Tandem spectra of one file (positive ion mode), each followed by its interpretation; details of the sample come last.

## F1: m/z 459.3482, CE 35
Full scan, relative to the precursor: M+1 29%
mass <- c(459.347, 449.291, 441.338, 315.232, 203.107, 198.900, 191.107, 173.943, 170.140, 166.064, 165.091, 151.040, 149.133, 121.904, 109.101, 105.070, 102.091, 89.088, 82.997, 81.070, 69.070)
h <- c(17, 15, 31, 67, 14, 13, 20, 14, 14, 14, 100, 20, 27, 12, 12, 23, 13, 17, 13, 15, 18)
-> Ion formula probably C29H47O4+. RT = 157 s.
Assigned peaks: 69.070: C5H9+ | 81.070: C6H9+ | 105.070: C8H9+ | 109.101: C8H13+ | 149.133: C11H17+ | 151.040: C8H7O3+ | 165.091: C10H13O2+ | 191.107: C12H15O2+ | 203.107: C13H15O2+ | 315.232: C21H31O2+ (C8H16O2 lost) | 459.347: C29H47O4+ (precursor)

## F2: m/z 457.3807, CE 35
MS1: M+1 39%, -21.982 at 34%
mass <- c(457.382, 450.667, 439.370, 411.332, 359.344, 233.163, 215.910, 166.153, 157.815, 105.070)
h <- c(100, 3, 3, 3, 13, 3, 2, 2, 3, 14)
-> Precursor loses H2O to 439.370. Small ions: 105.070 C8H9+. No formula scored well. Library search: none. RT = 158 s

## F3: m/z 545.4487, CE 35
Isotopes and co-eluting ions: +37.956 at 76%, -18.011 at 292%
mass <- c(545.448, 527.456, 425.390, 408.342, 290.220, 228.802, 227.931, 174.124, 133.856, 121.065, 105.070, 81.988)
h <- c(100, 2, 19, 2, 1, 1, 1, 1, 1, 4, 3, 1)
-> Small ions: 174.124 C7H16N3O2+, 121.065 C8H9O+, 105.070 C8H9+. Candidate ion formulas, none certain: C37H57N2O+, score 0.23. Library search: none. RT = 166 s

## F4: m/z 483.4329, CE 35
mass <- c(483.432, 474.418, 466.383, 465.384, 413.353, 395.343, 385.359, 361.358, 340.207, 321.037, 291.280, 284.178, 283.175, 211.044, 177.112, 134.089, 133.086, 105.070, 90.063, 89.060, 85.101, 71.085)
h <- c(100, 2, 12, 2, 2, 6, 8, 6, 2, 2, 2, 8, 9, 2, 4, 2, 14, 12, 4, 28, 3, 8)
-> Small ions: 105.070 C8H9+, 89.060 C4H9O2+, 85.101 C6H13+, 71.085 C5H11+. No formula scored well. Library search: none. The spectrum may be mixed. RT = 164 s

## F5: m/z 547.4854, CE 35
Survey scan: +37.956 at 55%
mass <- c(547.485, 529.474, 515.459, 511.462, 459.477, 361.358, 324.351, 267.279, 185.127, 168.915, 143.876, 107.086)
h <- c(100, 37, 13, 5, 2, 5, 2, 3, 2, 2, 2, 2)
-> Ion formula probably C34H63N2O3+. RT = 157 s.
Assigned peaks: 107.086: C8H11+ | 361.358: C24H45N2+ (C10H18O3 lost) | 511.462: C34H59N2O+ (2 H2O lost) | 515.459: C33H59N2O2+ (CH4O lost) | 529.474: C34H61N2O2+ (H2O lost) | 547.485: C34H63N2O3+ (precursor)
Possible structures for C34H62N2O3 [M+H]+ (probability): CCCCCCCCCCCCC(O)C1CCC(C(O)CCCCCCCCCCCCc2ncccn2)O1, p=0.37 | CCCCCCCCCCCCC(O)C1CCC(C(O)CCCCCCCCCCCCc2cncnc2)O1, p=0.06 | not listed, p=0.57

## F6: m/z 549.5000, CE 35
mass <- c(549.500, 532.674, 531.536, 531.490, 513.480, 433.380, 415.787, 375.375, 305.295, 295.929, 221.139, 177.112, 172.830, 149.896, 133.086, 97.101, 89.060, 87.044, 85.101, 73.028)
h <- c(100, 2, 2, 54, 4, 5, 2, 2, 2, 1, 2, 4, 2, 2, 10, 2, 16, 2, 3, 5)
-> Ion formula probably C34H65N2O3+. The spectrum may be mixed. RT = 166 s.
Assigned peaks: 73.028: C3H5O2+ | 85.101: C6H13+ | 97.101: C7H13+ | 375.375: C25H47N2+ (C9H18O3 lost) | 433.380: C27H49N2O2+ (C7H16O lost) | 513.480: C34H61N2O+ (2 H2O lost) | 531.490: C34H63N2O2+ (H2O lost) | 549.500: C34H65N2O3+ (precursor)
Possible structures for C34H64N2O3 [M+H]+ (probability): CCCCCCCCCCCCC(O)C1CCC(C(O)CCCCCCCCCCCCc2ccnn2C)O1, p=0.40 | not listed, p=0.60

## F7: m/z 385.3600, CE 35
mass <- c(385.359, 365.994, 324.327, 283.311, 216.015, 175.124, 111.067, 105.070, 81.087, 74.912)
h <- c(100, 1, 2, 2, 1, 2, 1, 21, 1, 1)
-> Small ions: 105.070 C8H9+. Candidate ion formulas, none certain: C26H45N2+, score 0.13. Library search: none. RT = 160 s

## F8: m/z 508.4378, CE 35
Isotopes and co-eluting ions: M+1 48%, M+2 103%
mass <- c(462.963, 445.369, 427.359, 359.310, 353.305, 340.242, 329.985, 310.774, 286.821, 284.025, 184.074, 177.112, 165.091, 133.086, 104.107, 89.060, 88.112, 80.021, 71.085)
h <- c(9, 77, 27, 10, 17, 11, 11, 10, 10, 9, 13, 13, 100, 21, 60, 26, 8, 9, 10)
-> Ion formula probably C31H58NO4+. RT = 161 s.
Assigned peaks: 71.085: C5H11+ | 165.091: C10H13O2+ | 184.074: C9H12O4+• | 353.305: C22H41O3+ (C9H17NO lost) | 427.359: C29H47O2+ (C2H11NO2 lost) | 445.369: C29H49O3+ (C2H9NO lost)

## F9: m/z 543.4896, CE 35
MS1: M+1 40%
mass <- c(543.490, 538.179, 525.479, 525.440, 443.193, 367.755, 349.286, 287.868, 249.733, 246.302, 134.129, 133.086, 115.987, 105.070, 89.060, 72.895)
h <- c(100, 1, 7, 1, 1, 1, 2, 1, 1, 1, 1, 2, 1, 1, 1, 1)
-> Ion formula probably C35H63N2O2+. A better scan would help confirm this. RT = 168 s.
Assigned peaks: 105.070: C8H9+ | 349.286: C21H37N2O2+ (C14H26 lost) | 525.479: C35H61N2O+ (H2O lost) | 543.490: C35H63N2O2+ (precursor)

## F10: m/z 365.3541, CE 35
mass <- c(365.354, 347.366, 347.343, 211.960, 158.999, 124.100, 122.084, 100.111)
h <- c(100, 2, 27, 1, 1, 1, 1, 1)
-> Ion formula probably C23H45N2O+. RT = 166 s.
Assigned peaks: 347.343: C23H43N2+ (H2O lost) | 365.354: C23H45N2O+ (precursor)

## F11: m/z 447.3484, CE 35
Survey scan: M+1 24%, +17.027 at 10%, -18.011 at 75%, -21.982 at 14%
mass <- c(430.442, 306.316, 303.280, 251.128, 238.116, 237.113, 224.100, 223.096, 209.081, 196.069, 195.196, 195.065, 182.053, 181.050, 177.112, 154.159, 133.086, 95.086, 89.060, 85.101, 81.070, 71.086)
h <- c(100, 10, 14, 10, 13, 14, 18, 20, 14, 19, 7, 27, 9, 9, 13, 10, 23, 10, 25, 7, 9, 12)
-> Ion formula probably C28H47O4+. This ion alone may not settle the call. Much of the strong signal is not assigned to this ion. RT = 171 s

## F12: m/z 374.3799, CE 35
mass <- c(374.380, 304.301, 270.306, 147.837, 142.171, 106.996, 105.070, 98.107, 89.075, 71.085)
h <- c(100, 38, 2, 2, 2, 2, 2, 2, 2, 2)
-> The ion is C26H48N+. Class: Pyridines and derivatives. A better scan would help confirm this. RT = 170 s.
Assigned peaks: 71.085: C5H11+ | 105.070: C8H9+ | 304.301: C21H38N+ (C5H10 lost) | 374.380: C26H48N+ (precursor)
Possible structures for C26H48N [M]+ (probability): 3,5-dioctyl-1-pentylpyridin-1-ium, CCCCCCCCc1cc(CCCCCCCC)c[n+](CCCCC)c1, p=0.11 | 3,4-dioctyl-1-pentylpyridin-1-ium, CCCCCCCCc1cc[n+](CCCCC)cc1CCCCCCCC, p=0.04 | 4-hexadecyl-1-pentylpyridin-1-ium, CCCCCCCCCCCCCCCCc1cc[n+](CCCCC)cc1, p=0.03 | not listed, p=0.82

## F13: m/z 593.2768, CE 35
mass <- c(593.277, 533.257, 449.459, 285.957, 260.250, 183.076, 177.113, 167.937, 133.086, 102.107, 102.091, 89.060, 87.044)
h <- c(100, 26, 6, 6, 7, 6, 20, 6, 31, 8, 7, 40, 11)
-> Small ions: 89.060 C4H9O2+, 87.044 C4H7O2+. No formula scored well. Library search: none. The spectrum may be mixed. RT = 157 s

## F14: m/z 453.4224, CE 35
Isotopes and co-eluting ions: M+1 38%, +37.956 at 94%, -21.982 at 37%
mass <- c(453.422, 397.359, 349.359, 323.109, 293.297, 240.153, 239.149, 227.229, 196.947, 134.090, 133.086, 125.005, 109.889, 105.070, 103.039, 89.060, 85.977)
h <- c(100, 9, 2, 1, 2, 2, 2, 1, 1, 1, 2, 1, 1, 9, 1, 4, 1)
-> Precursor loses C4H8 to 397.359. Small ions: 105.070 C8H9+, 103.039 C4H7O3+, 89.060 C4H9O2+. No formula scored well. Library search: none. RT = 158 s

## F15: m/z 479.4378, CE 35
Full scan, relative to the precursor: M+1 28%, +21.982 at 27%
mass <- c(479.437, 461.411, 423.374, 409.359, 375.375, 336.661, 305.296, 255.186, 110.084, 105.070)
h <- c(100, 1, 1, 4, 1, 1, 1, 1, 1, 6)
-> Precursor loses C4H8 to 423.374. Candidate ion formulas, none certain: C33H55N2+, score 0.84. If C33H55N2+: peaks explained: 423.374 C29H47N2+, 409.359 C28H45N2+, 375.375 C25H47N2+, 305.296 C20H37N2+, 255.186 C17H23N2+, 105.070 C8H9+. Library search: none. RT = 159 s

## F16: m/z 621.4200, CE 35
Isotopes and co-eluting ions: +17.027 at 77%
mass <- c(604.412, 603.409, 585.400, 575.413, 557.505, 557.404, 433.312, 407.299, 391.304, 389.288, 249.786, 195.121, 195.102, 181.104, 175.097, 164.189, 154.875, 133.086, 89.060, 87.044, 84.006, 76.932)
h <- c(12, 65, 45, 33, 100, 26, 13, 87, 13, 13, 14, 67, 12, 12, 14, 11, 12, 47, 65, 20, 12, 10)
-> Precursor loses H2O to 603.409, CH2O2 to 575.413, CH2O2 + H2O to 557.404. Small ions: 89.060 C4H9O2+, 87.044 C4H7O2+. No formula scored well. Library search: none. RT = 157 s

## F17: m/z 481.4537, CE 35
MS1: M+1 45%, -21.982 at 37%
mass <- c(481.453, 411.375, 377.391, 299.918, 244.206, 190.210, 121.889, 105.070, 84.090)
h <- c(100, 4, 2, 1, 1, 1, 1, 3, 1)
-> The ion is C33H57N2+. RT = 170 s

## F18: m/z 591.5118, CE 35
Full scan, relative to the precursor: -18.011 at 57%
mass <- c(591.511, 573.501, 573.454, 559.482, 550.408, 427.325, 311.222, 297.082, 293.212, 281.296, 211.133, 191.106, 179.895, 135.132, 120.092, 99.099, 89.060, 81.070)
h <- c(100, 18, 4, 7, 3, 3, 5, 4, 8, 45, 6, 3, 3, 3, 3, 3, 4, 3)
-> Precursor loses H2O to 573.501. Candidate ion formulas, none certain: C36H67N2O4+, score 0.68. The first would be C36H66N2O4 as [M+H]+. If C36H67N2O4+: assigned ions: 573.501 C36H65N2O3+, 311.222 C18H31O4+, 293.212 C18H29O3+, 281.296 C18H37N2+, 211.133 C12H19O3+, 191.106 C12H15O2+, 81.070 C6H9+. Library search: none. RT = 168 s

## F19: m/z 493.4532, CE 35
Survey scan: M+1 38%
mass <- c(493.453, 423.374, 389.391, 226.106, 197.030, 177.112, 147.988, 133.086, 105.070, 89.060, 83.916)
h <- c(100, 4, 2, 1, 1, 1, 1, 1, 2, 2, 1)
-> Small ions: 105.070 C8H9+, 89.060 C4H9O2+. No formula scored well. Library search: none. RT = 172 s

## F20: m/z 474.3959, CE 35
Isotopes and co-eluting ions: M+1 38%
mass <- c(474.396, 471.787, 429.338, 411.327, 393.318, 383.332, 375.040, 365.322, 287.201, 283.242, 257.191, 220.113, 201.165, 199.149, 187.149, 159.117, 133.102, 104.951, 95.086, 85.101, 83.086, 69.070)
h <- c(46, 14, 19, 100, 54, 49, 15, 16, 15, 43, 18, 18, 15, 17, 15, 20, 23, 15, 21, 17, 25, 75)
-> Ion formula probably C30H52NO3+. RT = 165 s.
Assigned peaks: 69.070: C5H9+ | 83.086: C6H11+ | 85.101: C6H13+ | 95.086: C7H11+ | 159.117: C12H15+ | 187.149: C14H19+ | 199.149: C15H19+ | 201.165: C15H21+ | 257.191: C18H25O+ | 283.242: C21H31+ (C9H21NO3 lost) | 287.201: C19H27O2+ (C11H25NO lost) | 365.322: C27H41+ (C3H11NO3 lost) | 383.332: C27H43O+ (C3H9NO2 lost) | 411.327: C28H43O2+ (C2H9NO lost) | 429.338: C28H45O3+ (C2H7N lost) | 474.396: C30H52NO3+ (precursor)

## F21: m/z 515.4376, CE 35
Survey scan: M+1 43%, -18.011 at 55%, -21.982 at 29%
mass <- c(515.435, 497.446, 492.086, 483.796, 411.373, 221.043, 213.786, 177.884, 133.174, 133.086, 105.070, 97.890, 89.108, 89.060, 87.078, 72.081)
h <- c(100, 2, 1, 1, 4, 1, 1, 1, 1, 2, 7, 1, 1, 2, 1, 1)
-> Small ions: 105.070 C8H9+, 89.108 C4H13N2+, 89.060 C4H9O2+, 72.081 C4H10N+. No formula scored well. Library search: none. RT = 164 s

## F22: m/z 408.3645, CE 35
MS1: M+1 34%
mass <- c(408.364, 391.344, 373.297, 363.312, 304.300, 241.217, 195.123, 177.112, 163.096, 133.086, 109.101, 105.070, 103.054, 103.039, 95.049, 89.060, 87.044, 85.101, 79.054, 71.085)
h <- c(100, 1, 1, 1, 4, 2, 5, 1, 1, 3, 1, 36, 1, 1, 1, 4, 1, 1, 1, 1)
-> Small ions: 105.070 C8H9+, 89.060 C4H9O2+. Candidate ion formulas, none certain: C29H46N+, score 0.18. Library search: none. RT = 167 s

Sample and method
Organism: Homo sapiens
Instrument: Obitrap ID-X Tribrid
Clinical group: deceased body donor
Method: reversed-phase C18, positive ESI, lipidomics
Material: tibial bone
Decomposition stage: Skeletonised
Time: 219 days post-mortem
Title: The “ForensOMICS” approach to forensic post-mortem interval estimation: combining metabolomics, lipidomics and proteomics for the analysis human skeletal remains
